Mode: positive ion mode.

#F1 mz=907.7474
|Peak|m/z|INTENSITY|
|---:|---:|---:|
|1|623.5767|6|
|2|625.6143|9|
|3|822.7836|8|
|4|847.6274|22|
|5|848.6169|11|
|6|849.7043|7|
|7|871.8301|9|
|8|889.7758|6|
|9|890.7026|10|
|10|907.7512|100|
Best ion formula, uncertain: C57H99N2O6+. Another ion of the same compound would help confirm this. RT = 26.0 min

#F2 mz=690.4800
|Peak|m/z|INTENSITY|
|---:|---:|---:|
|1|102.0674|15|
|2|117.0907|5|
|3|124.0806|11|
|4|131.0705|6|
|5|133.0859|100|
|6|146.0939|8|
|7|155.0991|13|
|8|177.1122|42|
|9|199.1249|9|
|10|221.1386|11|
By mass alone: 133.0859 C6H13O3+, 131.0705 C6H11O3+. Commonly read as 133.0859 (polyethylene glycol unit), though other structures fit. RT = 6.5 min

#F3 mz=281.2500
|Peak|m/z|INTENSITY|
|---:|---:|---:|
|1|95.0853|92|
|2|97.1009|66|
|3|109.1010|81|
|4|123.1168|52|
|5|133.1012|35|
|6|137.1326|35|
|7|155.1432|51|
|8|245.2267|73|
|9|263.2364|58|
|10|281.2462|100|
Unassigned. RT = 9.1 min

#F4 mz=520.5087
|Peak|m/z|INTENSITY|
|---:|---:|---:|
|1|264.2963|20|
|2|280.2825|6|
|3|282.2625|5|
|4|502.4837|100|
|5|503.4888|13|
The ion is C34H66NO2+. A better scan would help confirm this. Much of the strong signal is not assigned to this ion. RT = 1.3 min

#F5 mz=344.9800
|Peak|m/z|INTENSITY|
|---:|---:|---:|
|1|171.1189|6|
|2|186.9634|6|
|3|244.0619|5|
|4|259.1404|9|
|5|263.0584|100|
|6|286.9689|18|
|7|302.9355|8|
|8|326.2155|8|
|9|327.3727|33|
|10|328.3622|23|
Likely inorganic or metal-containing ion. A better scan would help confirm this. Confidence 0.78. RT = 0.6 min

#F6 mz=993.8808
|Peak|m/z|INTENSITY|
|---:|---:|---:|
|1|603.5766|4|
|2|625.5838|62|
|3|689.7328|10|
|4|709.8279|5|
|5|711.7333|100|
Best ion formula, uncertain: C63H118NaO6+. RT = 30.8 min

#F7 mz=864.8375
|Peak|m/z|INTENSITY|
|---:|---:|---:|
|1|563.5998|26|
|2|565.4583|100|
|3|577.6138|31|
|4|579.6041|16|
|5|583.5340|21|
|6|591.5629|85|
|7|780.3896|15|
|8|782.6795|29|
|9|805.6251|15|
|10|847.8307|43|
Best ion formula, uncertain: C55H110NO5+. RT = 29.8 min

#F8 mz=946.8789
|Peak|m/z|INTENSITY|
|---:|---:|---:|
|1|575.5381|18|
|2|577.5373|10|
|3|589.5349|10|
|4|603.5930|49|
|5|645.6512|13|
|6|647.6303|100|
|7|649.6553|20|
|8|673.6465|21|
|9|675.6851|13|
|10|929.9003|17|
Fragments: 673.6465 C45H85O3+, 647.6303 C43H83O3+, 575.5381 C38H71O3+. Best ion formula, uncertain: C60H116NO6+. Likely class: Glycerolipids. Confidence 0.88. RT = 29.7 min

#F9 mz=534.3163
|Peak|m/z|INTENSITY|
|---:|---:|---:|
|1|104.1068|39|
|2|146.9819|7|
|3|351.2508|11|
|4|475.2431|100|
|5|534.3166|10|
Tentatively the lipid LPC 16:0;O (C24H50NO8P, [M+Na]+). Another ion of the same compound would help confirm this. Confidence 0.92. RT = 3.6 min

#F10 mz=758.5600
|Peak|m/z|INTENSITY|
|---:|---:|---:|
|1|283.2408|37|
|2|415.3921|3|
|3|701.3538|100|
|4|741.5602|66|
The ion is C38H80NO13+. A better scan would help confirm this. Confidence 0.90. RT = 8.8 min

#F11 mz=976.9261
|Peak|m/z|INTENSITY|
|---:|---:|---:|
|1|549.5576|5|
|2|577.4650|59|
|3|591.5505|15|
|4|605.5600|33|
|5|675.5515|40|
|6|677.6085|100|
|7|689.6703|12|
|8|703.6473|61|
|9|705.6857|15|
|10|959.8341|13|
Assigned ions: 677.6085 C43H81O5+, 549.5576 C37H73O2+. Best ion formula, uncertain: C62H122NO6+. RT = 31.4 min

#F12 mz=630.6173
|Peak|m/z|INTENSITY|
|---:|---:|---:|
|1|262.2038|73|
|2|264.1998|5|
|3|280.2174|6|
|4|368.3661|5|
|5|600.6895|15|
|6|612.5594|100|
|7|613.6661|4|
The ion is C42H80NO2+. A better scan would help confirm this. Much of the strong signal is not assigned to this ion. RT = 24.8 min

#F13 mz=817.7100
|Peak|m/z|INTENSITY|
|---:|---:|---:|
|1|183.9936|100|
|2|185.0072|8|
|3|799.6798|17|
Best ion formula, uncertain: C47H98N2O6P+. A better scan would help confirm this. RT = 24.8 min

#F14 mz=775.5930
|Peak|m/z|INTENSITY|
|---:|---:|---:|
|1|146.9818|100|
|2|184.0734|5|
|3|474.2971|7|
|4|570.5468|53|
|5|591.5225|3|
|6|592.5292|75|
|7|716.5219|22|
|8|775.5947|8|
Best ion formula, uncertain: C42H84N2O8P+. A better scan would help confirm this. Confidence 0.78. RT = 19.6 min

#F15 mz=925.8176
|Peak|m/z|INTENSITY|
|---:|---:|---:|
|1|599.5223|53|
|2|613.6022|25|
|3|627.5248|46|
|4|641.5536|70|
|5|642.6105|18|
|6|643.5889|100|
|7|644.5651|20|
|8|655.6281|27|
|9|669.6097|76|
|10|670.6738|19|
The ion is C58H110NaO6+. Another ion of the same compound would help confirm this. RT = 29.7 min

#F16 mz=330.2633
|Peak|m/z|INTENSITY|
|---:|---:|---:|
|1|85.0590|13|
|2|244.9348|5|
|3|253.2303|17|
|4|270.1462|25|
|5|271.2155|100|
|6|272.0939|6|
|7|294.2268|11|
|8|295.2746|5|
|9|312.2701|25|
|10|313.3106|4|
Best ion formula, uncertain: C18H36NO4+. RT = 3.8 min

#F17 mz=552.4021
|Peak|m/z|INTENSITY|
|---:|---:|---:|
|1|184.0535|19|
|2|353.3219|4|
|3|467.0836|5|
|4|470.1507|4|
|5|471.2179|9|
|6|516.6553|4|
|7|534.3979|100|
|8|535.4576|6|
Best ion formula, uncertain: C28H59NO7P+. A better scan would help confirm this. RT = 11.4 min

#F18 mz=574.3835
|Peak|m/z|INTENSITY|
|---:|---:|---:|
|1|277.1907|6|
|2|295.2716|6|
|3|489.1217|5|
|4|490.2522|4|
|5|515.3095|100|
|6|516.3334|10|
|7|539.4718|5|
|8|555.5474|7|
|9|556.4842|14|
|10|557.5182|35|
C28H58NNaO7P+; most likely C28H58NO7P as [M+Na]+. No structure assigned. Likely class: Glycerophospholipids. A better scan would help confirm this. Confidence 0.79. RT = 11.3 min

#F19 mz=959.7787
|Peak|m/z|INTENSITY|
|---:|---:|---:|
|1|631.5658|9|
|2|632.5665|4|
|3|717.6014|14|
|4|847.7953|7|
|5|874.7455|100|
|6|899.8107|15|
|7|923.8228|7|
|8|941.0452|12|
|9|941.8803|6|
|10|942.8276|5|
Best ion formula, uncertain: C61H103N2O6+. Another ion of the same compound would help confirm this. RT = 26.3 min

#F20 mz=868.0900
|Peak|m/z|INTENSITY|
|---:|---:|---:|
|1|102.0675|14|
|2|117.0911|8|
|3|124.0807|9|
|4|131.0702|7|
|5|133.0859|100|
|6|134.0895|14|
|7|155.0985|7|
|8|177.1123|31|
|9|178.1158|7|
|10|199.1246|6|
By mass alone: 133.0859 C6H13O3+, 131.0702 C6H11O3+, 117.0911 C6H13O2+. Commonly read as 133.0859 (polyethylene glycol unit), though other structures fit. RT = 6.3 min

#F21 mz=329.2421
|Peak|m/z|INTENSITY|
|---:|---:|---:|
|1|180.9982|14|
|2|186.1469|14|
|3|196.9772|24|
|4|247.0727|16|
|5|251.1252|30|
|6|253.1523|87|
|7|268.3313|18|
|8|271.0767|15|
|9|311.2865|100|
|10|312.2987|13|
No annotation. RT = 11.2 min

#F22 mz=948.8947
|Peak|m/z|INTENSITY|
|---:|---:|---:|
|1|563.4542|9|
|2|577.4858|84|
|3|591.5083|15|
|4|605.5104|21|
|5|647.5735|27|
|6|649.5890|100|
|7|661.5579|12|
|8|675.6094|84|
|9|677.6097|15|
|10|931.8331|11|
Best ion formula, uncertain: C60H118NO6+. Much of the strong signal is not assigned to this ion. RT = 30.4 min

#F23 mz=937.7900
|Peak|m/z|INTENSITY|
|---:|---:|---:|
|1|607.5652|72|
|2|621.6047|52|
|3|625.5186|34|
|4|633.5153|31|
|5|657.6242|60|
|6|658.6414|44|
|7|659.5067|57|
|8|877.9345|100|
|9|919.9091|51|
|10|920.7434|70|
Best ion formula, uncertain: C59H105N2O6+. Another ion of the same compound would help confirm this. RT = 26.5 min

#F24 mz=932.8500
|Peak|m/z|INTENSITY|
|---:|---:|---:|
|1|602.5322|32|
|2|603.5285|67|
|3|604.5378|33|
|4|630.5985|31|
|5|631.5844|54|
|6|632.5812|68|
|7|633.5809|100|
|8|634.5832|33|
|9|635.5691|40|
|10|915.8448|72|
Best ion formula, uncertain: C59H112NO6+. What was isolated is the M+2 isotope of that ion. RT = 28.7 min

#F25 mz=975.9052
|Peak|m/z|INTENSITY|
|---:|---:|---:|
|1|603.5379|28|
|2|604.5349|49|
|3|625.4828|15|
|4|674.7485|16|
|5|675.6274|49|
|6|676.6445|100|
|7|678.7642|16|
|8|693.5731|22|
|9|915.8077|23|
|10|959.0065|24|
Best ion formula, uncertain: C61H119N2O6+. Another ion of the same compound would help confirm this. RT = 30.0 min

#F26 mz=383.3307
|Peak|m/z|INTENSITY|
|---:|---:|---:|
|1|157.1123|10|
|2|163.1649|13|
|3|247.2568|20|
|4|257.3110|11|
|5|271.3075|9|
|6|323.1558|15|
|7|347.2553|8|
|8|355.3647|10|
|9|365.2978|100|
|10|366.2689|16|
Unknown. RT = 1.1 min

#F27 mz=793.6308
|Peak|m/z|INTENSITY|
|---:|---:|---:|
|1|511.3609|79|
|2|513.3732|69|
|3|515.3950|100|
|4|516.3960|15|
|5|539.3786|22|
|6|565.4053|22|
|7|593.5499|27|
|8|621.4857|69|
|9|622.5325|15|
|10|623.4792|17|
The ion is C49H86NaO6+. A better scan would help confirm this. RT = 25.7 min

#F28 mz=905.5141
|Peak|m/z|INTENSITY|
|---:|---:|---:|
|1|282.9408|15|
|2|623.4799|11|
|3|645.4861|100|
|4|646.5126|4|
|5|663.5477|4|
Lipid PI 38:6 (C47H79O13P, [M+Na]+); chains and positions are not fixed. A better scan would help confirm this. Confidence 0.91. RT = 14.8 min

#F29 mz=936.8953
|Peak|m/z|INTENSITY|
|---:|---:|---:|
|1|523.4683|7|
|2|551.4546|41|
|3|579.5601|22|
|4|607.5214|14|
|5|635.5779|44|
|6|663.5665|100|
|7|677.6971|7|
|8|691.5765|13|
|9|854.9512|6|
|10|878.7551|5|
Best ion formula, uncertain: C59H118NO6+. Much of the strong signal is not assigned to this ion. RT = 31.1 min

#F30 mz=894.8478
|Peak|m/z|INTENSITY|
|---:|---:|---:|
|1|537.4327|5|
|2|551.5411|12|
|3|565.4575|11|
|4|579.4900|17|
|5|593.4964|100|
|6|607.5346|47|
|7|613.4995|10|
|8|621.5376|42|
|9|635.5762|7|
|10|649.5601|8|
Best ion formula, uncertain: C56H112NO6+. Much of the strong signal is not assigned to this ion. RT = 29.7 min

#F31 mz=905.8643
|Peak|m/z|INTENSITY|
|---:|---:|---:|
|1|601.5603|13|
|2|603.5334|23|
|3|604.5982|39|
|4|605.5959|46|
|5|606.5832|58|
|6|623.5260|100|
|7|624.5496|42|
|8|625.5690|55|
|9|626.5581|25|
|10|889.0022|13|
Best ion formula, uncertain: C57H113N2O5+. Another ion of the same compound would help confirm this. RT = 29.8 min

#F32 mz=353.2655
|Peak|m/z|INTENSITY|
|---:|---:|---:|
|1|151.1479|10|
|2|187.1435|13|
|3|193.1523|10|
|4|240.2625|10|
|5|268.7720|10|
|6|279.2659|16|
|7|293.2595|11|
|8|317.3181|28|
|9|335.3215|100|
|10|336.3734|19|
Losses from the precursor: C2H2O3 to 279.2659. By mass alone: 151.1479 C11H19+. RT = 9.8 min

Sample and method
Organism: Homo sapiens
Mass spectrometer: LTQ Velos ETD
Sample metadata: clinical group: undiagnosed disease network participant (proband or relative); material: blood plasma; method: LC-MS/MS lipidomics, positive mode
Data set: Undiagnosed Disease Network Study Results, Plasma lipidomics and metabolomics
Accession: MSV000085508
